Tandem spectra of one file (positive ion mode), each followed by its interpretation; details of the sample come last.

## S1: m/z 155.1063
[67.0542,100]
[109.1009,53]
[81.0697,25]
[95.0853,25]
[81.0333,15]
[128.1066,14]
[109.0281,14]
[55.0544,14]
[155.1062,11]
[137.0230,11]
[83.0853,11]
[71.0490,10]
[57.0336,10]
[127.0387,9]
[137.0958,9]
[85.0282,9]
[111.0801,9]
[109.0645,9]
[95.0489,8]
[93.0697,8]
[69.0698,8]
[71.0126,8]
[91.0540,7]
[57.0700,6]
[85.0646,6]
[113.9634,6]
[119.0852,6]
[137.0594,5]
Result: C9H15O2+; most likely C9H14O2 as [M+H]+. No structure assigned. Estimated probability 0.82. tR 0.1 min.
Peaks: 55.0544 C4H7+; 57.0336 C3H5O+ loss of C6H10O; 57.0700 C4H9+ loss of C5H6O2; 67.0542 C5H7+ loss of C4H8O2; 69.0698 C5H9+ loss of C4H6O2; 71.0126 C3H3O2+ loss of C6H12; 71.0490 C4H7O+ loss of C5H8O; 81.0333 C5H5O+ loss of C4H10O; 81.0697 C6H9+ loss of C3H6O2; 83.0853 C6H11+ loss of C3H4O2; 85.0282 C4H5O2+ loss of C5H10; 85.0646 C5H9O+ loss of C4H6O; 91.0540 C7H7+ loss of C2H8O2; 93.0697 C7H9+ loss of C2H6O2; 95.0489 C6H7O+ loss of C3H8O; 95.0853 C7H11+ loss of C2H4O2; 109.0645 C7H9O+ loss of C2H6O; 109.1009 C8H13+ loss of CH2O2; 111.0801 C7H11O+ loss of C2H4O; 119.0852 C9H11+ loss of 2 H2O; 137.0958 C9H13O+ loss of H2O; 155.1062 C9H15O2+ precursor

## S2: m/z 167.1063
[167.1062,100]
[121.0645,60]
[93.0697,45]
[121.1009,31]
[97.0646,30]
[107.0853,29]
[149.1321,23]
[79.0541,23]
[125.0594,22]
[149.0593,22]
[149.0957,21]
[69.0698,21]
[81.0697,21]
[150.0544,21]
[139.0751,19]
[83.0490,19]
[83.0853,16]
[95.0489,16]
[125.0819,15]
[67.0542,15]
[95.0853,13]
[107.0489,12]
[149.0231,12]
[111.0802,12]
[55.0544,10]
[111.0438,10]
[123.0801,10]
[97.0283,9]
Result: C10H15O2+; most likely C10H14O2 as [M+H]+. No structure assigned. Estimated probability 0.76. tR 0.1 min.
Peaks: 55.0544 C4H7+; 67.0542 C5H7+; 69.0698 C5H9+ loss of C5H6O2; 79.0541 C6H7+ loss of C4H8O2; 81.0697 C6H9+ loss of C4H6O2; 83.0490 C5H7O+ loss of C5H8O; 83.0853 C6H11+ loss of C4H4O2; 93.0697 C7H9+ loss of C3H6O2; 95.0489 C6H7O+ loss of C4H8O; 95.0853 C7H11+ loss of C3H4O2; 97.0283 C5H5O2+ loss of C5H10; 97.0646 C6H9O+ loss of C4H6O; 107.0489 C7H7O+ loss of C3H8O; 107.0853 C8H11+ loss of C2H4O2; 111.0438 C6H7O2+ loss of C4H8; 111.0802 C7H11O+ loss of C3H4O; 121.0645 C8H9O+ loss of C2H6O; 121.1009 C9H13+ loss of CH2O2; 123.0801 C8H11O+ loss of C2H4O; 125.0594 C7H9O2+ loss of C3H6; 139.0751 C8H11O2+ loss of C2H4; 149.0957 C10H13O+ loss of H2O; 167.1062 C10H15O2+ precursor

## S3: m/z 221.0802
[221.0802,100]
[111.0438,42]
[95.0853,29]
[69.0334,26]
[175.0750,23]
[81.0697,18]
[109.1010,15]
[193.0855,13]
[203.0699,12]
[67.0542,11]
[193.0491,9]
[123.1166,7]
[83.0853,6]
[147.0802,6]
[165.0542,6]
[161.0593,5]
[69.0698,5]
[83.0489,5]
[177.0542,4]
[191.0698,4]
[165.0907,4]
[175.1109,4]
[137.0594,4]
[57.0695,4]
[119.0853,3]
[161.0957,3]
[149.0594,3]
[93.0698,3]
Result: The ion is C12H13O4+. A better scan would help confirm this. Estimated probability 0.97. tR 0.1 min.
Peaks: 57.0695 C4H9+; 67.0542 C5H7+; 69.0334 C4H5O+; 69.0698 C5H9+; 81.0697 C6H9+; 83.0489 C5H7O+; 93.0698 C7H9+; 111.0438 C6H7O2+; 119.0853 C9H11+; 137.0594 C8H9O2+ loss of C4H4O2; 147.0802 C10H11O+ loss of C2H2O3; 149.0594 C9H9O2+ loss of C3H4O2; 161.0593 C10H9O2+ loss of C2H4O2; 165.0542 C9H9O3+ loss of C3H4O; 165.0907 C10H13O2+ loss of C2O2; 175.0750 C11H11O2+ loss of CH2O2; 177.0542 C10H9O3+ loss of C2H4O; 191.0698 C11H11O3+ loss of CH2O; 193.0491 C10H9O4+ loss of C2H4; 193.0855 C11H13O3+ loss of CO; 203.0699 C12H11O3+ loss of H2O; 221.0802 C12H13O4+ precursor

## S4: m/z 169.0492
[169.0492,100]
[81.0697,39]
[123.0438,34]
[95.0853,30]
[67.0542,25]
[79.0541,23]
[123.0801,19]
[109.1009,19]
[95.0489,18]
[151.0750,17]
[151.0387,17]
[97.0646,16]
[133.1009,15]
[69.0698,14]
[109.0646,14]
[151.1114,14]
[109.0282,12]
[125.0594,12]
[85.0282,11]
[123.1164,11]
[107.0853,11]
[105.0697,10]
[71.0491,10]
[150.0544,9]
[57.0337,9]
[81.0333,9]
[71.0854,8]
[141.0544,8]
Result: Mass differences fit H2O to 151.0387, CH2O2 to 123.0438, C2H4O2 to 109.0282, C2H2O3 to 95.0489. Small ions: 141.0544 C7H9O3+, 125.0594 C7H9O2+, 123.0438 C7H7O2+, 109.0646 C7H9O+, 109.0282 C6H5O2+, 97.0646 C6H9O+, 95.0489 C6H7O+, 85.0282 C4H5O2+, 81.0697 C6H9+, 81.0333 C5H5O+, 79.0541 C6H7+, 71.0491 C4H7O+, 67.0542 C5H7+, 57.0337 C3H5O+. tR 0.1 min.

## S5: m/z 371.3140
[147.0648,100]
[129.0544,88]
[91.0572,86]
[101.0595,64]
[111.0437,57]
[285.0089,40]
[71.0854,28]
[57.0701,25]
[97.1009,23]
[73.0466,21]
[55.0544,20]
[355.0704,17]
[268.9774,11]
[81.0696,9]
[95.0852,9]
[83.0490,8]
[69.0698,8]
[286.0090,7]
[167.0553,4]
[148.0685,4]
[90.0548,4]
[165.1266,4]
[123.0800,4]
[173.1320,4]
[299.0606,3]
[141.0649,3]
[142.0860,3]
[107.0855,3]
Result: [M+H]+ of C22H42O4; best candidate, uncertain: Di(2-ethylhexyl) adipate, CCCCC(CC)COC(=O)CCCCC(=O)OCC(CC)CCCC. Class: Fatty Acyls. Estimated probability 0.62. tR 0.1 min.
Structure candidates for C22H42O4 [M+H]+, most likely first: Di(2-ethylhexyl) adipate, CCCCC(CC)COC(=O)CCCCC(=O)OCC(CC)CCCC (0.62); Dioctyl adipate, CCCCCCCCOC(=O)CCCCC(=O)OCCCCCCCC (0.07); other (0.31)
Peaks: 55.0544 C4H7+; 57.0701 C4H9+; 69.0698 C5H9+; 71.0854 C5H11+; 81.0696 C6H9+; 83.0490 C5H7O+; 95.0852 C7H11+; 97.1009 C7H13+; 101.0595 C5H9O2+; 111.0437 C6H7O2+; 123.0800 C8H11O+; 129.0544 C6H9O3+; 147.0648 C6H11O4+; 165.1266 C11H17O+

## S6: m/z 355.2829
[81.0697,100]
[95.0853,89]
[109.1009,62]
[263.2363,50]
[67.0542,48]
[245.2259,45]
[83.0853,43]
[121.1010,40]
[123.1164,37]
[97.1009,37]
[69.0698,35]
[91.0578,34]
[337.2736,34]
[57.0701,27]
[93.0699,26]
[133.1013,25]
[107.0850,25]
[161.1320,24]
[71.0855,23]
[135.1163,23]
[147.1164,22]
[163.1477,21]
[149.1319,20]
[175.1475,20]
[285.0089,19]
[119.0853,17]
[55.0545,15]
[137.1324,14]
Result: C21H39O4+; most likely C21H38O4 as [M+H]+. No structure assigned. Estimated probability 0.96. tR 0.1 min.
Peaks: 55.0545 C4H7+; 57.0701 C4H9+; 67.0542 C5H7+; 69.0698 C5H9+; 71.0855 C5H11+; 81.0697 C6H9+; 83.0853 C6H11+; 93.0699 C7H9+; 95.0853 C7H11+; 97.1009 C7H13+; 107.0850 C8H11+; 109.1009 C8H13+; 119.0853 C9H11+; 121.1010 C9H13+; 123.1164 C9H15+; 133.1013 C10H13+; 135.1163 C10H15+; 137.1324 C10H17+; 147.1164 C11H15+; 149.1319 C11H17+; 161.1320 C12H17+; 163.1477 C12H19+; 175.1475 C13H19+; 245.2259 C18H29+; 263.2363 C18H31O+ loss of C3H8O3; 337.2736 C21H37O3+ loss of H2O

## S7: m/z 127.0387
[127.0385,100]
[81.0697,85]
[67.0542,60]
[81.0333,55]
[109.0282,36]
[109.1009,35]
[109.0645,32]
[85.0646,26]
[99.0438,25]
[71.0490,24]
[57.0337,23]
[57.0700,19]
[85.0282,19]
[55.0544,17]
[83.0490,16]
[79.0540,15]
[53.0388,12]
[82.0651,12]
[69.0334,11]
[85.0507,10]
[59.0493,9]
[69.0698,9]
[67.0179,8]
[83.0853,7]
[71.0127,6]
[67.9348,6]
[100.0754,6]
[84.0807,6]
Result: The ion is C6H7O3+. Estimated probability 1.00. tR 0.1 min.
Peaks: 53.0388 C4H5+ loss of C2H2O3; 55.0544 C4H7+ loss of C2O3; 57.0337 C3H5O+ loss of C3H2O2; 67.0179 C4H3O+ loss of C2H4O2; 69.0334 C4H5O+ loss of C2H2O2; 71.0127 C3H3O2+ loss of C3H4O; 71.0490 C4H7O+ loss of C2O2; 81.0333 C5H5O+ loss of CH2O2; 83.0490 C5H7O+ loss of CO2; 85.0282 C4H5O2+ loss of C2H2O; 99.0438 C5H7O2+ loss of CO; 109.0282 C6H5O2+ loss of H2O; 127.0385 C6H7O3+ precursor

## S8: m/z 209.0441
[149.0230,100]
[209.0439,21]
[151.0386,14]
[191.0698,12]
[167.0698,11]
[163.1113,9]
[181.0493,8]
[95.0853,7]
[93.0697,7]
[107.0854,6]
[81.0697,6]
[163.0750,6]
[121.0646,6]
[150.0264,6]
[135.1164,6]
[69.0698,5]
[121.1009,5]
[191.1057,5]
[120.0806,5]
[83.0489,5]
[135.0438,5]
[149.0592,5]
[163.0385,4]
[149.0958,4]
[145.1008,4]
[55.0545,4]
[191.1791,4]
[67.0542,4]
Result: Best ion formula, uncertain: C10H9O5+. Estimated probability 0.59. tR 0.1 min.
Structure candidates for C10H8O5 [M+H]+, most likely first: methyl 2-(1,3-benzodioxol-5-yl)-2-oxoacetate, COC(=O)C(=O)c1ccc2c(c1)OCO2 (0.20); other (0.80)
Peaks: 93.0697 C7H9+; 121.0646 C8H9O+ loss of C2O4; 135.0438 C8H7O2+ loss of C2H2O3; 149.0230 C8H5O3+ loss of C2H4O2; 151.0386 C8H7O3+ loss of C2H2O2; 163.0385 C9H7O3+ loss of CH2O2; 181.0493 C9H9O4+ loss of CO; 209.0439 C10H9O5+ precursor

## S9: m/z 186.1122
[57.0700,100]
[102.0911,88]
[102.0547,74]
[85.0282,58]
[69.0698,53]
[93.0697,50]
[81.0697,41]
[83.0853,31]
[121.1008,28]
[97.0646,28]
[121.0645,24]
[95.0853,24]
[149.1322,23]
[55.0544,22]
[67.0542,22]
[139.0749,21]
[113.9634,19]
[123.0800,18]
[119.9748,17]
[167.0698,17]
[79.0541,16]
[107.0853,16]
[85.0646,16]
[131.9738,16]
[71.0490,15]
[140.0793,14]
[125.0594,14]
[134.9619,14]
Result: C9H16NO3+; most likely C9H15NO3 as [M+H]+. No structure assigned. Estimated probability 0.78. tR 0.1 min.
Structure candidates for C9H15NO3 [M+H]+, most likely first: CC(=O)CC(=O)NC(=O)CC(C)C (in silico) (0.07); 2-methyl-N-(3-oxobutanoyl)butanamide, CCC(C)C(=O)NC(=O)CC(C)=O (0.06); N-(3-oxobutanoyl)pentanamide, CCCCC(=O)NC(=O)CC(C)=O (0.04); other (0.83)
Peaks: 55.0544 C4H7+; 57.0700 C4H9+; 67.0542 C5H7+; 69.0698 C5H9+; 71.0490 C4H7O+; 79.0541 C6H7+; 81.0697 C6H9+; 83.0853 C6H11+; 85.0282 C4H5O2+; 85.0646 C5H9O+; 93.0697 C7H9+ loss of C2H7NO3; 95.0853 C7H11+ loss of C2H5NO3; 97.0646 C6H9O+ loss of C3H7NO2; 102.0547 C4H8NO2+ loss of C5H8O; 102.0911 C5H12NO+ loss of C4H4O2; 107.0853 C8H11+ loss of CH5NO3; 121.0645 C8H9O+ loss of CH7NO2; 123.0800 C8H11O+ loss of CH5NO2; 125.0594 C7H9O2+ loss of C2H7NO; 139.0749 C8H11O2+ loss of CH5NO

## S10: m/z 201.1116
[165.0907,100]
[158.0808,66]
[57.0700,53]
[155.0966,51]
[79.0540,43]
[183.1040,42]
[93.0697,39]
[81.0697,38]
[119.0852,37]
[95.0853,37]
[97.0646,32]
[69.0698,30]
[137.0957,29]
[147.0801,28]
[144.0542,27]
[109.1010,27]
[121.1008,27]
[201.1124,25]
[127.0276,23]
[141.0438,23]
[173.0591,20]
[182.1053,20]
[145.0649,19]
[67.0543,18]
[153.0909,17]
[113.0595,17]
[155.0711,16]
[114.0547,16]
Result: Mass differences fit 2 H2O to 165.0907, 3 H2O to 147.0801, CH2O2 + H2O to 137.0957, C5H8O4 to 69.0698. Small ions: 158.0808 C7H12NO3+, 153.0909 C9H13O2+, 141.0438 C9H5N2+, 137.0957 C9H13O+, 121.1008 C9H13+, 113.0595 C6H9O2+, 109.1010 C8H13+, 97.0646 C6H9O+, 95.0853 C7H11+, 93.0697 C7H9+, 81.0697 C6H9+, 79.0540 C6H7+, 69.0698 C5H9+, 67.0543 C5H7+, 57.0700 C4H9+. tR 0.2 min.

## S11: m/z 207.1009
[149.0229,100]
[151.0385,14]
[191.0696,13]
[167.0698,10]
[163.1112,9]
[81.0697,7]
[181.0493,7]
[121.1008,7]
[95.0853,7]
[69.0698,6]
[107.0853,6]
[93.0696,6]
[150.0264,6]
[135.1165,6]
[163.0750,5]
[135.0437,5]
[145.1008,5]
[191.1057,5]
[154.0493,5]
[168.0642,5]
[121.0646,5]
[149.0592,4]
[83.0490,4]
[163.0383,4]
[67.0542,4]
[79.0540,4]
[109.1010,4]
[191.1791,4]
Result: C12H15O3+; most likely C12H14O3 as [M+H]+. No structure assigned. Estimated probability 0.75. tR 0.2 min.
Peaks: 67.0542 C5H7+; 69.0698 C5H9+; 81.0697 C6H9+; 83.0490 C5H7O+; 93.0696 C7H9+; 95.0853 C7H11+; 107.0853 C8H11+; 121.0646 C8H9O+ loss of C4H6O2; 121.1008 C9H13+ loss of C3H2O3; 135.0437 C8H7O2+ loss of C4H8O; 135.1165 C10H15+ loss of C2O3; 145.1008 C11H13+ loss of CH2O3; 149.0229 C8H5O3+ loss of C4H10; 149.0592 C9H9O2+ loss of C3H6O; 151.0385 C8H7O3+ loss of C4H8; 163.0383 C9H7O3+ loss of C3H8; 163.0750 C10H11O2+ loss of C2H4O; 163.1112 C11H15O+ loss of CO2; 167.0698 C9H11O3+ loss of C3H4; 191.0696 C11H11O3+ loss of CH4

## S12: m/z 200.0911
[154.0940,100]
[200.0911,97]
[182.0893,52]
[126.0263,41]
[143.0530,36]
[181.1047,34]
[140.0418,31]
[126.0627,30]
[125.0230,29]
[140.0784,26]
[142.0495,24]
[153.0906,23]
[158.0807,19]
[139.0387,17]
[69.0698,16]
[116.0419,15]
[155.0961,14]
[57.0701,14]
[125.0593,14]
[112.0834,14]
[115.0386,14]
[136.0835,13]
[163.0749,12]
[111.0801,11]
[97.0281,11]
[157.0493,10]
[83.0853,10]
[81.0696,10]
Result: Best ion formula, uncertain: C9H14NO4+. This ion alone may not settle the call. tR 0.2 min.

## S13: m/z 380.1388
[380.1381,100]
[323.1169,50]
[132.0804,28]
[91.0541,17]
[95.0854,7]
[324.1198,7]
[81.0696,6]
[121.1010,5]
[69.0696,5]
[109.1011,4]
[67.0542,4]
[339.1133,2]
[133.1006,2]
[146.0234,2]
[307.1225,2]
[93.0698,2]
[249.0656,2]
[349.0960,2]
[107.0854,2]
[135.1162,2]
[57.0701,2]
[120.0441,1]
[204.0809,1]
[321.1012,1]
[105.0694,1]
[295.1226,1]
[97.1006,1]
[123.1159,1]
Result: [M+H]+ of C24H17N3O2, probably Benzomalvin B, CN1C(=O)c2ccccc2-n2c(nc3ccccc3c2=O)C1=Cc1ccccc1. Class: Pyrimidodiazepines. Estimated probability 0.83. tR 0.2 min.
Structure candidates for C24H17N3O2 [M+H]+, most likely first: Benzomalvin B, CN1C(=O)c2ccccc2-n2c(nc3ccccc3c2=O)C1=Cc1ccccc1 (0.83); other (0.17)
Peaks: 67.0542 C5H7+; 81.0696 C6H9+; 91.0541 C7H7+ benzyl/tropylium; 93.0698 C7H9+; 132.0804 C9H10N+; 307.1225 C22H15N2+ loss of C2H3NO2; 323.1169 C22H15N2O+ loss of C2H3NO; 380.1381 C24H18N3O2+ precursor

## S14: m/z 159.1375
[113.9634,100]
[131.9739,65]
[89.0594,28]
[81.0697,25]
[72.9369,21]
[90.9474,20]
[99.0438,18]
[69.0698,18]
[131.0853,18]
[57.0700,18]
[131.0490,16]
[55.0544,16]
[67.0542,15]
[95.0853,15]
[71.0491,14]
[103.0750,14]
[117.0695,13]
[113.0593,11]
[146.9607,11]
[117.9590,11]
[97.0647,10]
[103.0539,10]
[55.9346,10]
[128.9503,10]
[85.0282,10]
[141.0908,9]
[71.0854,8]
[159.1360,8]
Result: C9H19O2+; most likely C9H18O2 as [M+H]+. No structure assigned. Some main peaks are unassigned, so the spectrum may be mixed. tR 0.2 min.

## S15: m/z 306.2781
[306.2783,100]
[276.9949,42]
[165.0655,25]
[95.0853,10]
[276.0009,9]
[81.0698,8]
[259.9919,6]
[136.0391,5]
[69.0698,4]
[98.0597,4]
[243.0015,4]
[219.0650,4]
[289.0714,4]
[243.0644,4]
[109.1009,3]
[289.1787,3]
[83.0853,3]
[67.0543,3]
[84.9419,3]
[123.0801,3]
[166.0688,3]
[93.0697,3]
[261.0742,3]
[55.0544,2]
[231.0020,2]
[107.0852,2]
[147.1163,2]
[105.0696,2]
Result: Best ion formula, uncertain: C20H36NO+. tR 0.2 min.

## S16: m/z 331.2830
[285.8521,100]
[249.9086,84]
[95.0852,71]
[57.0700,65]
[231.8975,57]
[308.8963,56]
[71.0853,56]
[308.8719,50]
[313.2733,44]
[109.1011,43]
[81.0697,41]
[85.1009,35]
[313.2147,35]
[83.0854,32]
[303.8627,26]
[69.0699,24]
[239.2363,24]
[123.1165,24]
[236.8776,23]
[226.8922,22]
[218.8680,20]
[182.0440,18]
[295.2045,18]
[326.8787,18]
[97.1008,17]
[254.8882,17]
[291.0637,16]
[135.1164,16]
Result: C19H39O4+; most likely C19H38O4 as [M+H]+. No structure assigned. tR 0.2 min.

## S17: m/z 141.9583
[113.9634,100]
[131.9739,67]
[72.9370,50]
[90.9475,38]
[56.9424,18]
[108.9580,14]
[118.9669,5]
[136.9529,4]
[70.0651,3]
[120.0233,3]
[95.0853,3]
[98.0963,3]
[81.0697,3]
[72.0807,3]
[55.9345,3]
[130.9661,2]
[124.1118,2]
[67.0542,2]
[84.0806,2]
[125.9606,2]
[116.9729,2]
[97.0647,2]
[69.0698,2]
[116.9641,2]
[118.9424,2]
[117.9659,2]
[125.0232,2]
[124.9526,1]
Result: Reads as inorganic or metal-containing ion. Estimated probability 0.80. tR 0.2 min.

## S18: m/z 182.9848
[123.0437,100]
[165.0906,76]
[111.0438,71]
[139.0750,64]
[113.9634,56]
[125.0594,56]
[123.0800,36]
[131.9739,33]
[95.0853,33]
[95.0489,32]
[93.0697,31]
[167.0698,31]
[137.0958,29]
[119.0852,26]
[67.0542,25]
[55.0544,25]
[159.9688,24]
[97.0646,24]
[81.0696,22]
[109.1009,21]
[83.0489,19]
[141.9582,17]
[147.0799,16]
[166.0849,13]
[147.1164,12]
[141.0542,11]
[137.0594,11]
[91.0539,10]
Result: Reads as iron adduct ion (FeC5H7N2O2+). A better scan would help confirm this. Estimated probability 0.92. tR 0.2 min.

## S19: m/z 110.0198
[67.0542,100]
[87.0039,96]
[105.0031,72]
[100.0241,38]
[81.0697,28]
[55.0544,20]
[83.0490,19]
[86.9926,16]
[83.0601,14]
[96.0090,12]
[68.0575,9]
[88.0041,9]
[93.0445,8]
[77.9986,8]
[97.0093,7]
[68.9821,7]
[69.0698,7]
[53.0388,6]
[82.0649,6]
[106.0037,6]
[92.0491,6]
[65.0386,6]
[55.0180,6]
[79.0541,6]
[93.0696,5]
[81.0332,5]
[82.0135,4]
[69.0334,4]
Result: Small ions: 65.0386 C5H5+, 55.0180 C3H3O+. tR 0.2 min.

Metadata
Organism: Alternaria
MS platform: Q Exactive
This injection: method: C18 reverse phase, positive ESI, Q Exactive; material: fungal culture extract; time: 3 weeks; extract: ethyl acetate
Project: Chemical and Genetic Fungal Diversity
Repository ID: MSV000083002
